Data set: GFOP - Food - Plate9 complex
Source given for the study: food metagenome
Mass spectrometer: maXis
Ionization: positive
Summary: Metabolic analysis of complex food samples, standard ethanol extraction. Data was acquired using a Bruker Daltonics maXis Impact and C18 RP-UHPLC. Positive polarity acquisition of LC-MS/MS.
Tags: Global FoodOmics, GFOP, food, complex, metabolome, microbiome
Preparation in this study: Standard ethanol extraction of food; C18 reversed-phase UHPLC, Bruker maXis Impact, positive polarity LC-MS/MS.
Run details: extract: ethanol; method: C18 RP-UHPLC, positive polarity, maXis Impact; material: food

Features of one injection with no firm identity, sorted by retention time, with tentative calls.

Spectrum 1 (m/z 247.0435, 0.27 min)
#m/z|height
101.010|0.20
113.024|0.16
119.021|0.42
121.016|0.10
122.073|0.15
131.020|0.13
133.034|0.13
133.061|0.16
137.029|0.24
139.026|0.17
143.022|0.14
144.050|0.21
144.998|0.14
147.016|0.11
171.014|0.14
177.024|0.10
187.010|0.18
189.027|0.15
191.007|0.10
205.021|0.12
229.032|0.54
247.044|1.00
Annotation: Small ions: 113.024 C5H5O3+.

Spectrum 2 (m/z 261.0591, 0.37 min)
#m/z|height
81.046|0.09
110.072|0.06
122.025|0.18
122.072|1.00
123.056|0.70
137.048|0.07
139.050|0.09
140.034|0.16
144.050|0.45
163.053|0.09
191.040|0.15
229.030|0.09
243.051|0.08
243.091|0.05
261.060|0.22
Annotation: Ranked ion formulas (unconfirmed): C9H14ClN4OS+, score 0.15. Small ions: 122.072 C6H8N3+, 81.046 C4H5N2+.

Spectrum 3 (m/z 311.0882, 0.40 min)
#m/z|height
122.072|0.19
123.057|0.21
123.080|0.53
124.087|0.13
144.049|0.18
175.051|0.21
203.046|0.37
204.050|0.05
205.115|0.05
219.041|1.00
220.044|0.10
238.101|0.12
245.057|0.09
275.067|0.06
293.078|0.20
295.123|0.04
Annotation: Mass differences fit H2O to 293.078. Small ions: 124.087 C6H10N3+, 122.072 C6H8N3+.
